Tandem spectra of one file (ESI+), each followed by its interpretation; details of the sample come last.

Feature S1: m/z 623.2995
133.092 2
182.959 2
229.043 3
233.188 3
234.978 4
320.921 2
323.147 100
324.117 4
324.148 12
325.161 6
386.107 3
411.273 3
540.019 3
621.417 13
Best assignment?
Tentative composition C30H48NaO12+. Eluted at 5.8 min.

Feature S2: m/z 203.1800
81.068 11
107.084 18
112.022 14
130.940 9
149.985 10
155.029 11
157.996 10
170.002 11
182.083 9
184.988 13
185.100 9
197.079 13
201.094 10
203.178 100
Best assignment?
Tentative composition C15H23+. A better scan would help confirm this. Eluted at 7.1 min.

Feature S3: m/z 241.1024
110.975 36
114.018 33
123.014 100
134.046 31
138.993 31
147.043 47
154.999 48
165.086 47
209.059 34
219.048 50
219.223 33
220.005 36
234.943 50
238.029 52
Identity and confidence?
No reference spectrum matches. No confident formula. Eluted at 4.0 min.

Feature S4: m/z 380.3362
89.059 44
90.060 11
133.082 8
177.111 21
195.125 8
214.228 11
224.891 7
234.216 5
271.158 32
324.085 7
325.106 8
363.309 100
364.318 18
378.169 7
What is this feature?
[M+NH4]+ of C20H42O5; probably 3,6,9,12-Tetraoxatetracosan-1-ol, CCCCCCCCCCCCOCCOCCOCCOCCO or a near isomer. A better scan would help confirm this. Eluted at 8.5 min.
Peaks: 363.309 C20H43O5+ (loss of NH3)
Chance of each structure for C20H42O5 [M+NH4]+: 3,6,9,12-Tetraoxatetracosan-1-ol, CCCCCCCCCCCCOCCOCCOCCOCCO: 0.72; something else: 0.28

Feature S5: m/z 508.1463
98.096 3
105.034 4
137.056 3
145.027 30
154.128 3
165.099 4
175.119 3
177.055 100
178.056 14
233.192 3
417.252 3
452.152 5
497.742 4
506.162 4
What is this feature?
Tentative composition C23H26NO12+. Eluted at 3.4 min.
Peaks: 145.027 C9H5O2+; 177.055 C10H9O3+; 452.152 C21H26NO10+ (loss of C2O2)

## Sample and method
Source: Citrus sinensis
Instrument: maXis 4G
Study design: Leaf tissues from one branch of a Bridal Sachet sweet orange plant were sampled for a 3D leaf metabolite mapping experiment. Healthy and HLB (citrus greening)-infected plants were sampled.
Material: leaf
Extract: ethanol (100%)
Data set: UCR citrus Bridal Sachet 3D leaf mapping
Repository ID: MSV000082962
